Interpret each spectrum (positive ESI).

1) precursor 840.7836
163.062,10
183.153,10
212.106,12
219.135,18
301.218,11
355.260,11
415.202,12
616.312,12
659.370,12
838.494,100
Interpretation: Not annotated. Eluted at 5.8 min.

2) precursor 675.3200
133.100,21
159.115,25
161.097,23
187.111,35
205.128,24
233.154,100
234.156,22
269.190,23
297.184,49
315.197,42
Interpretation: No confident match or formula. Eluted at 5.9 min.

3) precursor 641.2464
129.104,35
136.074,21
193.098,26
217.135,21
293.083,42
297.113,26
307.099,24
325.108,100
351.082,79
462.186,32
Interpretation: Unknown. Eluted at 6.2 min.

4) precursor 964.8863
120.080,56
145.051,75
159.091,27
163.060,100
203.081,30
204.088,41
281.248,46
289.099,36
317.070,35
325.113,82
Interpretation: Fragments with one fitting formula: 159.091 C10H11N2+, 120.080 C8H10N+. Commonly read as 159.091 (tryptophan immonium), 120.080 (phenylalanine immonium), though other structures fit. Eluted at 6.4 min.

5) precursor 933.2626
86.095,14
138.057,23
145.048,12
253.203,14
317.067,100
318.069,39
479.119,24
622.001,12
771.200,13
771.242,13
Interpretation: Fragments with one fitting formula: 86.095 C5H12N+. Eluted at 6.4 min.

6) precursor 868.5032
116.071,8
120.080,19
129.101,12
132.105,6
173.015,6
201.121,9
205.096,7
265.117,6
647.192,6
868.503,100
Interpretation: Fragments with one fitting formula: 120.080 C8H10N+, 116.071 C5H10NO2+. Commonly read as 120.080 (phenylalanine immonium), though other structures fit. Eluted at 6.7 min.

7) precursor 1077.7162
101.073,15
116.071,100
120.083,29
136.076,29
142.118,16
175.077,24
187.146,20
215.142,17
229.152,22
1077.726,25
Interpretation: Fragments with one fitting formula: 136.076 C8H10NO+, 116.071 C5H10NO2+. Commonly read as 136.076 (tyrosine immonium), though other structures fit. Eluted at 7.1 min.

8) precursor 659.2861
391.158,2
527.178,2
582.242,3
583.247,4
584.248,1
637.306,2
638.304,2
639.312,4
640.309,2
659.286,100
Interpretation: Tentative composition C33H50NaO8P2+. Eluted at 10.9 min.

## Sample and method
Sample origin: Solanum tuberosum
MS platform: maXis Impact
Sample: treatment: Microwaved; material: potato tuber; strain: Purple Majesty; flesh color: Purple; method: C18 reversed-phase, positive polarity, maXis Impact
Project: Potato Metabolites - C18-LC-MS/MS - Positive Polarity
